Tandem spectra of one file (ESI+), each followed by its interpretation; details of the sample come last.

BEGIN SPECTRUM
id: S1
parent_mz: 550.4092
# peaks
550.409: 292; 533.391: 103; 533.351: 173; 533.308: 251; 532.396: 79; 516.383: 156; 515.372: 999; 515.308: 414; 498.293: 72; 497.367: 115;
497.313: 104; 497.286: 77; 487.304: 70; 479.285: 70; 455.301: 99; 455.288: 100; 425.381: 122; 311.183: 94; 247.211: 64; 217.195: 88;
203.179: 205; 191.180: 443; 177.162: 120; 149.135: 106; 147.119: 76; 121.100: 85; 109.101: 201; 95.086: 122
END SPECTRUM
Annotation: Tentative composition C32H56NO6+. tR 4.7 min.
Annotated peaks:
550.409 precursor
516.383 C32H52O5+•
515.372 C32H51O5+
217.195 C16H25+
109.101 C8H13+
95.086 C7H11+

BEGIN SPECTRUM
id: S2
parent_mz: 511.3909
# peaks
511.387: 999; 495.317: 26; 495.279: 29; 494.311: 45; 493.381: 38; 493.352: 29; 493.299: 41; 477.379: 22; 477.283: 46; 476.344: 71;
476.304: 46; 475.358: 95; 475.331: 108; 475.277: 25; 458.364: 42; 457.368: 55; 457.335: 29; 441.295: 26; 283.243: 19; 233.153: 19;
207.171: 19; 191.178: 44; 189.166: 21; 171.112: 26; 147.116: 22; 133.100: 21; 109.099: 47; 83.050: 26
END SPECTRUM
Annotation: Fragments with one fitting formula: 83.050 C5H7O+. No confident formula. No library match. tR 4.7 min.

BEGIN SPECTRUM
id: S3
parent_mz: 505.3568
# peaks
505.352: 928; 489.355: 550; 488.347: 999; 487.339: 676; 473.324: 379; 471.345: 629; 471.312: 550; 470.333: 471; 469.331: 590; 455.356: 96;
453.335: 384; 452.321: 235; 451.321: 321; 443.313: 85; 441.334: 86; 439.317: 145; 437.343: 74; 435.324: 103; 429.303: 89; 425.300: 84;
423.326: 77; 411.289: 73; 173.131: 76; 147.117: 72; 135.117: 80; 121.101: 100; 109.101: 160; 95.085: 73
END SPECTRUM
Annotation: Tentative composition C30H49O6+. tR 4.7 min.

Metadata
Source given for the study: eudicotyledons
Mass spectrometer: Maxis II q-TOF
Preparation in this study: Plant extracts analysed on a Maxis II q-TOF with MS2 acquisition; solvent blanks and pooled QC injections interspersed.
Data set: Various plant parts
Tags: Euphorbia, LC-MS
Accession: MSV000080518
